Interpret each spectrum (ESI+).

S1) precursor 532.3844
89.061;100%|133.086;70%|277.216;39% (C18H29O2+ (piece *CCOCCOc1ccc(C(C)(C)CC(C)(C)C)cc1))|57.071;36% (C4H9+ (piece *C(C)(C)C))|121.065;29% (C8H9O+)|165.091;29% (C10H13O2+)|233.190;25% (C16H25O+ (piece *CCOc1ccc(C(C)(C)CC(C)(C)C)cc1))|87.045;16% (C4H7O2+)|177.112;12%|73.029;12% (C3H5O2+)|100.113;12%|209.118;11% (C12H17O3+)|101.061;11% (C5H9O2+)|147.080;10% (C10H11O+)|127.076;9% (C7H11O2+)|278.219;9%|351.231;8%|393.334;8%|391.320;8%|73.066;7% (C4H9O+)|115.076;6% (C6H11O2+)|234.192;6%|369.242;6%|81.071;6% (C6H9+)|95.086;6% (C7H11+)|403.231;6%|213.127;5%|105.070;5% (C8H9+)|149.096;5% (C10H13O+)|191.107;3%|241.121;3%|159.117;3%|119.086;3%|134.090;3%|163.112;3%|93.071;3%
Assignment: [M+NH4]+ of C28H50O8, probably CC(C)(C)CC(C)(C)c1ccc(OCCOCCOCCOCCOCCOCCOCCO)cc1. Likely class: Benzene and substituted derivatives. RT 845 s.
Ranked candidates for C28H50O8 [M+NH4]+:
- 76% CC(C)(C)CC(C)(C)c1ccc(OCCOCCOCCOCCOCCOCCOCCO)cc1
- 24% not listed

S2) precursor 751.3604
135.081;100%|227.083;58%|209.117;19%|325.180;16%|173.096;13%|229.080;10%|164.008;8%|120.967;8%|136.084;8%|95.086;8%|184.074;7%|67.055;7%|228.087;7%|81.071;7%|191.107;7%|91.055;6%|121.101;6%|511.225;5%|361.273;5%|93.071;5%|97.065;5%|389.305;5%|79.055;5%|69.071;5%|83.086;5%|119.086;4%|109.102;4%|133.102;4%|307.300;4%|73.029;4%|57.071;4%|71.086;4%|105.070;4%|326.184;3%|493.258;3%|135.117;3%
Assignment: By mass alone: 135.081 C9H11O+, 121.101 C9H13+, 97.065 C6H9O+, 95.086 C7H11+, 93.071 C7H9+, 91.055 C7H7+, 81.071 C6H9+. RT 844 s.

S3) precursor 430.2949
337.253;100% (C24H33O+ (C2H7NO3 lost))|355.263;71% (C24H35O2+ (C2H5NO2 lost))|89.061;68%|412.285;50% (C26H38NO3+ (H2O lost))|133.087;44%|311.295;41%|76.040;33% (C2H6NO2+)|338.256;31%|319.242;30% (C24H31+)|430.294;29% (C26H40NO4+ (precursor))|81.071;29% (C6H9+)|95.086;27% (C7H11+)|127.076;19% (C7H11O2+)|67.055;17% (C5H7+)|356.267;17%|109.102;16% (C8H13+)|279.234;16%|311.054;14%|357.278;14%|98.985;14%|159.117;14% (C12H15+)|213.164;14% (C16H21+)|413.289;14%|100.113;13% (C6H14N+)|101.060;13% (C5H9O2+)|121.102;12% (C9H13+)|312.298;12%|123.117;12% (C9H15+)|173.133;11% (C13H17+)|177.112;11%|339.267;11%|107.086;11% (C8H11+)|241.122;10%|133.101;10% (C10H13+)|161.133;10% (C12H17+)|213.128;10% (C15H17O+)
Assignment: Tentatively glycocholic acid, CC(CCC(=O)NCC(=O)O)C1CCC2C3C(O)CC4CC(O)CCC4(C)C3CC(O)C12C or a related isomer (C26H43NO6, [M+H-2H2O]+). Likely class: Steroids and steroid derivatives. RT 844 s.

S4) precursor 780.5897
389.305;100%|71.087;75% (C5H11+)|81.071;56% (C6H9+)|57.071;52% (C4H9+)|85.102;51% (C6H13+)|95.086;45% (C7H11+)|67.055;41% (C5H7+)|93.071;36% (C7H9+)|121.102;34% (C9H13+)|57.035;31% (C3H5O+)|390.309;30%|392.291;27%|107.086;26% (C8H11+)|69.071;24% (C5H9+)|294.316;24% (C20H40N+)|83.086;24% (C6H11+)|109.102;22% (C8H13+)|79.055;22% (C6H7+)|135.117;20% (C10H15+)|119.086;19% (C9H11+)|91.055;19% (C7H7+)|133.102;16% (C10H13+)|105.071;16% (C8H9+)|307.299;16% (C21H39O+)|97.065;15% (C6H9O+)|97.102;14% (C7H13+)|164.008;13%|120.966;12%|69.034;11% (C4H5O+)|123.117;10% (C9H15+)|358.311;10% (C24H40NO+)|184.073;9% (C5H15NO4P+)|131.086;9% (C10H11+)|147.117;8% (C11H15+)|60.057;8%|641.586;8%
Assignment: The ion is C45H83NO7P+. Likely class: Glycerophospholipids. RT 844 s.

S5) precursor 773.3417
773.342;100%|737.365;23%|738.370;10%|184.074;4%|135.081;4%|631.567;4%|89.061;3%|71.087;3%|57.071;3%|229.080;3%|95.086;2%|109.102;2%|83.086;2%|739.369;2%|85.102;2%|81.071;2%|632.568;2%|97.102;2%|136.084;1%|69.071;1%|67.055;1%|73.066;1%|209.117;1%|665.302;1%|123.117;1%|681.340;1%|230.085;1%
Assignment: By mass alone: 135.081 C9H11O+, 109.102 C8H13+, 97.102 C7H13+, 95.086 C7H11+, 89.061 C4H9O2+, 85.102 C6H13+, 83.086 C6H11+, 81.071 C6H9+. RT 843 s.

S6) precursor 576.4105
89.061;100% (C4H9O2+)|504.227;56%|133.086;54% (C6H13O3+)|335.237;50%|505.225;44%|277.216;38% (C18H29O2+)|503.227;37%|57.071;32% (C4H9+)|506.225;26%|233.190;19%|121.065;17% (C8H9O+)|87.045;17% (C4H7O2+)|165.091;15% (C10H13O2+)|100.113;15%|317.227;13%|118.087;13%|73.029;12% (C3H5O2+)|502.216;11%|441.226;10%|177.112;10% (C8H17O4+)|117.055;10% (C5H9O3+)|101.060;10% (C5H9O2+)|73.066;10% (C4H9O+)|353.247;10%|278.219;9%|115.076;8% (C6H11O2+)|105.070;8% (C8H9+)|213.128;8% (C15H17O+)|227.143;8% (C16H19O+)|209.117;8%|461.230;8%|90.092;7%|135.081;7% (C9H11O+)|69.071;7% (C5H9+)|147.080;7% (C10H11O+)|241.122;7%
Assignment: Ion C30H58NO9+, likely [M+NH4]+ of C30H54O9; structure open. A better scan would help confirm this. RT 838 s.
Ranked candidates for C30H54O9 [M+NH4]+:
- 48% Anapoe-X-114, CC(C)(C)CC(C)(C)c1ccc(OCCOCCOCCOCCOCCOCCOCCOCCO)cc1
- 10% CCCCCCCCc1ccc(OCCOCCOCCOCCOCCOCCOCCOCCO)cc1
- 42% not listed

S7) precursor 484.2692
357.279;100%|406.237;96% (C23H34O6+•)|239.107;82% (C16H15O2+)|429.337;81%|100.113;78% (C6H14N+)|211.112;74% (C15H15O+)|424.248;63% (C26H34NO4+ (C2H4O2 lost))|430.340;60%|336.160;56% (C21H22NO3+)|358.282;51%|71.087;49% (C5H11+)|213.128;49% (C15H17O+)|183.081;43% (C13H11O+)|339.269;39% (C24H35O+)|346.144;39%|185.133;35% (C14H17+)|318.148;35% (C18H22O5+•)|241.122;34% (C16H17O2+)|397.271;34%|407.243;29%|340.272;28%|364.154;27%|89.060;26%|452.245;25% (C27H34NO5+ (CH4O lost))|170.045;23% (C7H8NO4+)|253.121;22%|268.133;20% (C17H18NO2+)|115.076;19% (C6H11O2+)|425.253;19%|431.342;18%|321.258;18% (C24H33+)|240.110;18%|265.122;17% (C18H17O2+)|73.066;17% (C4H9O+)|212.117;17%|306.149;16% (C20H20NO2+)
Assignment: Best ion formula, uncertain: C28H38NO6+. RT 841 s.

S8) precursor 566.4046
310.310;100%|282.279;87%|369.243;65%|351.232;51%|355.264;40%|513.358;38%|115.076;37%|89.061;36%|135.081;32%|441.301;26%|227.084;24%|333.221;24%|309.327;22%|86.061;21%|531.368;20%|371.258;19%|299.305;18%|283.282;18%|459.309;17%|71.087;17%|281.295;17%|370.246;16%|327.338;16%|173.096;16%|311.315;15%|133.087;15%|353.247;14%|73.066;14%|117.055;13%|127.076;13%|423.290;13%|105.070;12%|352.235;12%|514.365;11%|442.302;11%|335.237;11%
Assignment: By mass alone: 135.081 C9H11O+, 133.087 C6H13O3+, 117.055 C5H9O3+, 115.076 C6H11O2+, 105.070 C8H9+, 89.061 C4H9O2+, 86.061 C4H8NO+. Possible markers: 133.087 (polyethylene glycol unit), 89.061 (polyethylene glycol unit). RT 845 s.

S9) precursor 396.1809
89.061;100%|377.263;56%|133.086;54%|71.087;25% (C5H11+)|85.102;25% (C6H13+)|378.266;21%|336.160;20% (C21H22NO3+ (C2H4O2 lost))|57.071;15% (C4H9+)|165.055;14% (C9H9O3+)|318.149;14% (C21H20NO2+ (C2H6O3 lost))|100.113;14% (C6H14N+)|239.149;13%|211.112;12% (C15H15O+)|117.055;11% (C5H9O3+)|69.071;10% (C5H9+)|239.108;9% (C16H15O2+)|83.086;8% (C6H11+)|177.112;8%|364.154;8% (C22H22NO4+ (CH4O lost))|105.071;8% (C8H9+)|185.133;7% (C14H17+)|337.165;7%|233.080;6%|149.133;6% (C11H17+)|213.128;6% (C15H17O+)|95.086;6% (C7H11+)|308.164;6%|81.071;6% (C6H9+)|121.101;5% (C9H13+)|263.107;5% (C18H15O2+)|170.045;5% (C7H8NO4+)|101.060;5% (C5H9O2+)|265.123;4% (C18H17O2+)|261.221;4%|303.138;4% (C21H19O2+ (C2H7NO3 lost))|346.144;4% (C22H20NO3+ (CH6O2 lost))
Assignment: Best ion formula, uncertain: C23H26NO5+. A better scan would help confirm this. RT 841 s.

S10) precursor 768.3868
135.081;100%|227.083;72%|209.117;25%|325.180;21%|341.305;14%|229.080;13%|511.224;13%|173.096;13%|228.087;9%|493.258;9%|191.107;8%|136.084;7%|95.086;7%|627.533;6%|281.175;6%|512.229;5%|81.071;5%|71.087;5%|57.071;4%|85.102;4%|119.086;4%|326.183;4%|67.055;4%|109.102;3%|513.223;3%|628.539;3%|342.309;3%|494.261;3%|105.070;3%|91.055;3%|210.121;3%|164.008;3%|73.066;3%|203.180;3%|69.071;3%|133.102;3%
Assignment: By mass alone: 135.081 C9H11O+, 95.086 C7H11+. RT 843 s.

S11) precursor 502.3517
196.061;100% (C9H10NO4+)|337.252;90% (C24H33O+)|89.061;69%|430.295;67% (C26H40NO4+ (C4H8O lost))|355.263;67% (C24H35O2+)|412.285;63% (C26H38NO3+ (C4H10O2 lost))|71.087;44% (C5H11+)|133.086;37%|76.040;30% (C2H6NO2+)|338.256;25%|319.242;22%|431.298;21%|87.045;20% (C4H7O2+)|85.102;19% (C6H13+)|57.071;18% (C4H9+)|356.266;17%|413.288;16%|159.117;16% (C12H15+)|121.065;16% (C8H9O+)|73.029;15% (C3H5O2+)|158.081;13% (C7H12NO3+)|213.128;12% (C15H17O+)|325.144;11%|100.113;11% (C6H14N+)|336.160;10%|213.164;9% (C16H21+)|177.112;9%|197.064;9%|185.132;9% (C14H17+)|165.091;8% (C10H13O2+)|73.066;8% (C4H9O+)|247.205;8%|227.180;8% (C17H23+)|241.121;7%|284.148;7%|126.055;7% (C6H8NO2+)
Assignment: Best ion formula, uncertain: C30H48NO5+. A better scan would help confirm this. RT 849 s.

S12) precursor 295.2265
99.081;100% (C6H11O+)|71.087;98% (C5H11+)|179.143;47% (C12H19O+)|277.216;47% (C18H29O2+ (H2O lost))|81.071;40% (C6H9+)|95.086;39% (C7H11+)|105.071;35% (C8H9+)|135.117;33% (C10H15+)|93.071;32% (C7H9+)|151.112;32% (C10H15O+)|161.132;32% (C12H17+)|121.102;27% (C9H13+)|107.086;25% (C8H11+)|147.117;24% (C11H15+)|83.086;23% (C6H11+)|67.055;21% (C5H7+)|163.112;20% (C11H15O+)|109.102;20% (C8H13+)|149.133;20% (C11H17+)|69.071;19% (C5H9+)|79.055;18% (C6H7+)|91.055;16% (C7H7+)|279.232;15%|97.102;14% (C7H13+)|119.086;14% (C9H11+)|133.101;13% (C10H13+)|123.117;11% (C9H15+)|137.097;11% (C9H13O+)|278.220;10%|241.195;10%|153.128;10% (C10H17O+)|185.133;9%|163.148;9% (C12H19+)|171.117;9%|295.229;9% (C18H31O3+ (precursor))|221.153;9%
Assignment: Tentatively the lipid FA 18:3;O (C18H30O3, [M+H]+). RT 846 s.

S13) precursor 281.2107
220.178;100%|95.086;78% (C7H11+)|203.180;57% (C15H23+ (C2H6O3 lost))|121.102;40% (C9H13+)|147.117;31% (C11H15+)|107.086;29% (C8H11+)|109.102;28% (C8H13+)|81.071;25% (C6H9+)|221.180;21%|163.148;21% (C12H19+)|133.102;19% (C10H13+)|219.174;18% (C15H23O+ (C2H6O2 lost))|161.133;15% (C12H17+)|93.071;14% (C7H9+)|119.086;12% (C9H11+)|204.183;11%|105.071;11% (C8H9+)|67.055;8% (C5H7+)|123.117;8% (C9H15+)|69.071;8% (C5H9+)|175.148;8% (C13H19+)|135.117;8% (C10H15+)|83.086;7% (C6H11+)|164.115;7%|96.090;6%|139.112;6% (C9H15O+)|163.112;6% (C11H15O+)|113.097;5% (C7H13O+)|125.097;5% (C8H13O+)|148.120;4%|122.105;4%|97.102;4%|223.152;4%|79.055;3%|57.071;3%|263.201;3%
Assignment: Ion C17H29O3+, likely [M+H]+ of C17H28O3; structure open. RT 842 s.

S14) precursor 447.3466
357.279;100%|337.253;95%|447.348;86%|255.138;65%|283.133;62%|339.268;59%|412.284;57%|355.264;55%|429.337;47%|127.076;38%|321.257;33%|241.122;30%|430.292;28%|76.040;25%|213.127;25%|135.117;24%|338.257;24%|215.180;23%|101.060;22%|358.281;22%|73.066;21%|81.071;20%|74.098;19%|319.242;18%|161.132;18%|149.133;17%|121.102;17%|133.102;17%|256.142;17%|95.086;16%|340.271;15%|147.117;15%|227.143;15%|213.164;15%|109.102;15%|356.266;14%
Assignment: Best ion formula, uncertain: C28H47O4+. This ion alone may not settle the call. RT 839 s.

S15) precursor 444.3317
89.061;100%|133.086;79%|165.091;64% (C10H13O2+)|315.181;56% (C16H27O6+ (piece *c1ccc(OCCOCCOCCOCCOCCO)cc1))|121.065;55% (C8H9O+)|57.071;36% (C4H9+ (piece *C(C)(C)C))|277.216;30%|209.117;27% (C12H17O3+)|233.190;23% (C16H25O+ (piece *CCOc1ccc(C(C)(C)CC(C)(C)C)cc1))|177.112;14%|316.184;11%|147.081;10% (C10H11O+)|255.138;10%|353.247;8%|166.095;7%|278.220;7%|335.237;7%|283.133;6%|227.125;6%|271.153;5%|87.045;5% (C4H7O2+)|134.090;5%|122.069;5%|90.064;4%|213.128;4%|129.055;4%|69.035;3%|241.122;3%|427.308;3%|234.194;3%|210.121;3%|317.226;3%|371.258;3%|95.086;3%|93.071;3%|149.097;3%
Assignment: [M+NH4]+ of C24H42O6, probably CC(C)(C)CC(C)(C)c1ccc(OCCOCCOCCOCCOCCO)cc1. Likely class: Benzene and substituted derivatives. RT 845 s.
Ranked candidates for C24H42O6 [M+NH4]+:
- 75% CC(C)(C)CC(C)(C)c1ccc(OCCOCCOCCOCCOCCO)cc1
- 25% not listed

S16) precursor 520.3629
337.253;100%|430.295;98% (C26H40NO4+ (C4H10O2 lost))|412.285;79% (C23H40O6+•)|355.263;74% (C24H35O2+)|431.298;29%|338.256;28%|76.040;27% (C2H6NO2+)|413.288;25%|319.242;22%|356.266;19%|158.081;10% (C7H12NO3+)|213.164;10% (C16H21+)|227.180;8% (C17H23+)|89.060;6%|229.159;6% (C16H21O+)|320.247;5%|366.279;5%|241.196;5% (C18H25+)|199.149;4% (C15H19+)|285.222;4% (C20H29O+)|227.145;4% (C16H19O+)|105.070;4% (C8H9+)|159.117;4% (C12H15+)|241.159;4%|384.289;4%|211.148;4%|243.174;3%|209.133;3%|133.087;3%|432.301;3%|357.273;3%|225.163;3%|295.205;3%|85.065;3%|255.174;3%|223.148;3%
Assignment: Best ion formula, uncertain: C30H50NO6+. RT 843 s.

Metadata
Source: Fusarium fujikuroi
Mass spectrometer: Q Exactive
This injection: material: culture extract; treatment: conditioned medium of R. solanacearum ΔrmyA mutant (no ralsolamycin); medium: low-nitrogen ICI medium (6 mM NH4NO3)
Title: Fusarium
MassIVE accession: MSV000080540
